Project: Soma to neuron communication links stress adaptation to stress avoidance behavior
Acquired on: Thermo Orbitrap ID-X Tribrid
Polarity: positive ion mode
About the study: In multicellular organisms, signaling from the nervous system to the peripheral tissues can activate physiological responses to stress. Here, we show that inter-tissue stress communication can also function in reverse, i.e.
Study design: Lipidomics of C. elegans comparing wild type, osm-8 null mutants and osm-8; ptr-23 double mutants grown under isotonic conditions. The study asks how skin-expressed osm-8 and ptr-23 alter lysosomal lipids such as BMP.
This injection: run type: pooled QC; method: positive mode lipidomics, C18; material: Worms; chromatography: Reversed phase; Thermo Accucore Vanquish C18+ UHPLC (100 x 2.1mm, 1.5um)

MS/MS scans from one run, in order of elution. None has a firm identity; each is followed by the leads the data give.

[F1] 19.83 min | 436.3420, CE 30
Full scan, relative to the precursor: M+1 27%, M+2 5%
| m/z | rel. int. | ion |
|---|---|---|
| 71.0855 | 16 | C5H11+ |
| 78.0132 | 8 |  |
| 88.1120 | 15 |  |
| 133.9460 | 7 |  |
| 144.9459 | 8 |  |
| 149.0231 | 100 | C8H5O3+ |
| 167.0338 | 15 | C8H7O4+ |
Result: Likely formula C26H42O4 ([M+NH4]+, ion C26H46NO4+). Likely class: Benzene and substituted derivatives.
Possible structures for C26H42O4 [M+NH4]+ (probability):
- 11% Dinonyl phthalate, CCCCCCCCCOC(=O)c1ccccc1C(=O)OCCCCCCCCC
- 5% Octyl decyl phthalate, CCCCCCCCCCOC(=O)c1ccccc1C(=O)OCCCCCCCC
- 4% 1-O-heptyl 2-O-undecyl benzene-1,2-dicarboxylate, CCCCCCCCCCCOC(=O)c1ccccc1C(=O)OCCCCCCC
- 3% bis(2-ethylheptyl) benzene-1,2-dicarboxylate, CCCCCC(CC)COC(=O)c1ccccc1C(=O)OCC(CC)CCCCC
- 77% none of these

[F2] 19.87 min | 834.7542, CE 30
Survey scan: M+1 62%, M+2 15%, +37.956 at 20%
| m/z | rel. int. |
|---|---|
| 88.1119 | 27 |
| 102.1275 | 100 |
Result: Ion formula C52H100NO6+; adduct and structure open. Likely class: Glycerolipids.

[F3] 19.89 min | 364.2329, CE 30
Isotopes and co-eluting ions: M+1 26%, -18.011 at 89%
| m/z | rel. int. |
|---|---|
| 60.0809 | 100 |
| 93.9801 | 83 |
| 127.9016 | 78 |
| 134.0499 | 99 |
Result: Tentative composition C17H34NO7+. Another ion of the same compound would help confirm this. Some main peaks are unassigned, so the spectrum may be mixed.

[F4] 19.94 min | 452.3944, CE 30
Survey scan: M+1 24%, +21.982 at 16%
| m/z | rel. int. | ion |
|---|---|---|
| 51.9169 | 29 |  |
| 88.1119 | 94 |  |
| 89.0597 | 67 |  |
| 92.9600 | 34 |  |
| 133.0858 | 69 |  |
| 133.9082 | 29 |  |
| 239.1487 | 100 | C10H23O6+ |
| 342.1236 | 28 |  |
| 412.3774 | 30 |  |
Result: Tentative composition C24H54NO6+. Likely class: Organooxygen compounds.

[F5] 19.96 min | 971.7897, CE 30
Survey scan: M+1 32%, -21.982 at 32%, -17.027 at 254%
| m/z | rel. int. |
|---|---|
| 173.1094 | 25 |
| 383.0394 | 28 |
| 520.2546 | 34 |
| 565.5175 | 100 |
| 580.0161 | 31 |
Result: Ion formula C63H104NO6+; adduct and structure open. The selected precursor is its M+1 isotope peak.

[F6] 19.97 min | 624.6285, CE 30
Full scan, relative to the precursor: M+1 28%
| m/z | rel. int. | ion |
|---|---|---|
| 69.0698 | 5 | C5H9+ |
| 71.0856 | 4 | C5H11+ |
| 83.0855 | 6 | C6H11+ |
| 88.1123 | 7 | C5H14N+ |
| 97.1013 | 13 | C7H13+ |
| 98.1040 | 4 |  |
| 111.1168 | 8 | C8H15+ |
| 164.1722 | 4 |  |
| 187.9094 | 3 |  |
| 229.2163 | 4 | C14H29O2+ |
| 311.2939 | 32 | C20H39O2+ |
| 340.3585 | 36 |  |
| 415.4128 | 3 | C26H55O3+ |
| 624.6288 | 100 | C40H82NO3+ precursor |
Result: Ion formula C40H82NO3+; adduct and structure open. Likely class: Fatty Acyls.

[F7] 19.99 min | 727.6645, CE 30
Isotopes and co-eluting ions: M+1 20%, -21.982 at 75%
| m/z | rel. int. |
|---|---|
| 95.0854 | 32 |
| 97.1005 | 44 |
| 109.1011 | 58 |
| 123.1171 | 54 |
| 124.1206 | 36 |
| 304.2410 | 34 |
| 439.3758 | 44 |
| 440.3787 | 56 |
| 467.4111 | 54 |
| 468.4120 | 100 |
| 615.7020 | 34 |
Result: Tentative composition C44H88NO6+. The selected precursor is its M+1 isotope peak.

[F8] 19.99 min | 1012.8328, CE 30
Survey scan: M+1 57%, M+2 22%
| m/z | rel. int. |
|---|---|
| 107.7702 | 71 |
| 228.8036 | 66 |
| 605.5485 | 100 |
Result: Ion formula C59H115NO9P+; adduct and structure open. A better scan would help confirm this. Some main peaks are unassigned, so the spectrum may be mixed.

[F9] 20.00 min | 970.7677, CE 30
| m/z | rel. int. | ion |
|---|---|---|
| 105.0698 | 76 | C8H9+ |
| 107.0857 | 83 | C8H11+ |
| 119.0857 | 100 | C9H11+ |
| 131.0850 | 59 | C10H11+ |
| 135.1167 | 67 | C10H15+ |
| 365.2276 | 50 |  |
| 651.5216 | 66 |  |
| 749.0178 | 52 |  |
Result: Tentative composition C57H105NNaO9+. Another ion of the same compound would help confirm this. The spectrum may be mixed.

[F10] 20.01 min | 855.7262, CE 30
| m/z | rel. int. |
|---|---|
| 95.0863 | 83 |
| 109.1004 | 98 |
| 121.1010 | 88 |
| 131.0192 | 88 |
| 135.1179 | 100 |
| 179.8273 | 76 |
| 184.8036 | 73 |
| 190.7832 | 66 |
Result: Tentative composition C54H96NO6+. The selected precursor is its M+1 isotope peak.

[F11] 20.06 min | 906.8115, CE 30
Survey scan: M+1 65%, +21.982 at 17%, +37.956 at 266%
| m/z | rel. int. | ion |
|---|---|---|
| 95.0854 | 40 | C7H11+ |
| 97.1014 | 13 | C7H13+ |
| 105.0696 | 16 | C8H9+ |
| 107.0851 | 16 | C8H11+ |
| 109.1011 | 26 | C8H13+ |
| 111.1171 | 8 | C8H15+ |
| 117.0697 | 10 | C9H9+ |
| 119.0855 | 15 | C9H11+ |
| 120.0887 | 8 |  |
| 121.1008 | 33 | C9H13+ |
| 122.1047 | 6 |  |
| 123.1170 | 11 | C9H15+ |
| 131.0856 | 15 | C10H11+ |
| 133.1013 | 13 | C10H13+ |
| 135.1159 | 19 | C10H15+ |
| 145.1012 | 15 | C11H13+ |
| 147.1167 | 8 | C11H15+ |
| 149.1325 | 13 | C11H17+ |
| 159.1163 | 11 | C12H15+ |
| 161.1329 | 10 | C12H17+ |
| 163.1485 | 9 | C12H19+ |
| 201.1641 | 15 | C15H21+ |
| 202.1680 | 9 |  |
| 265.2533 | 7 |  |
| 325.2737 | 9 | C20H37O3+ |
| 326.2755 | 7 |  |
| 327.2845 | 7 |  |
| 339.2892 | 7 | C21H39O3+ |
| 575.5027 | 8 | C37H67O4+ |
| 585.4846 | 8 |  |
| 586.4913 | 34 |  |
| 587.4935 | 31 |  |
| 589.5183 | 100 | C38H69O4+ |
| 590.5225 | 9 |  |
| 591.5337 | 20 | C38H71O4+ |
| 603.5352 | 62 | C39H71O4+ |
Result: Tentative composition C56H108NO7+.

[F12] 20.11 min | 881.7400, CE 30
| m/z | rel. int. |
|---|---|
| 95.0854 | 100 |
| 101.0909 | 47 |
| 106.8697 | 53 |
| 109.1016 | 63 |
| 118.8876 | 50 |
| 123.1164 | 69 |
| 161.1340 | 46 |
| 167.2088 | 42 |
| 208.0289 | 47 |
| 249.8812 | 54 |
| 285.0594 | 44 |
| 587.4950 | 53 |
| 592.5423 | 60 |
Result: Tentative composition C56H98NO6+. The selected precursor is its M+1 isotope peak.

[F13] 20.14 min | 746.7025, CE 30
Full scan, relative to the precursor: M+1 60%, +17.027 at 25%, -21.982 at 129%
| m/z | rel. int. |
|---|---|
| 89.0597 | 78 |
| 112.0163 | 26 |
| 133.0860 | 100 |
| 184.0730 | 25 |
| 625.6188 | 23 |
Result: Fragments with one fitting formula: 133.0860 C6H13O3+, 89.0597 C4H9O2+.

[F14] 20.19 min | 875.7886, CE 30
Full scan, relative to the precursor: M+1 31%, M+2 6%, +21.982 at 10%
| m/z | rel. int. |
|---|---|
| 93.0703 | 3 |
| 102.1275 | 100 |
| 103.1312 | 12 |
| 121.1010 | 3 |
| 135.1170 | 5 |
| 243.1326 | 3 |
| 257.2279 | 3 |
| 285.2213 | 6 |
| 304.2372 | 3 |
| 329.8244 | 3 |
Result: Ion formula C55H104NO6+; adduct and structure open. Likely class: Glycerolipids. The selected precursor is its M+1 isotope peak.

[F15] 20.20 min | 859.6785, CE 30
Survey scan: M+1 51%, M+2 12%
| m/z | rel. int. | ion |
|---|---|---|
| 128.0168 | 5 |  |
| 274.0814 | 5 | C13H15NaO5+• |
| 583.4711 | 5 | C38H63O4+ |
| 859.6746 | 100 | C54H92NaO6+ precursor |
Result: Tentative composition C54H92NaO6+.

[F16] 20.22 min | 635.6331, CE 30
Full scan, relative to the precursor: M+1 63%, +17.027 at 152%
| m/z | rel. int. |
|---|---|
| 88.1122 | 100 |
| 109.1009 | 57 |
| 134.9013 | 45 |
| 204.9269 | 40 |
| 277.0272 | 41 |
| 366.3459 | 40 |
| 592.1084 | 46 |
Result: Tentative composition C42H83O3+. Another ion of the same compound would help confirm this. Some main peaks are unassigned, so the spectrum may be mixed.
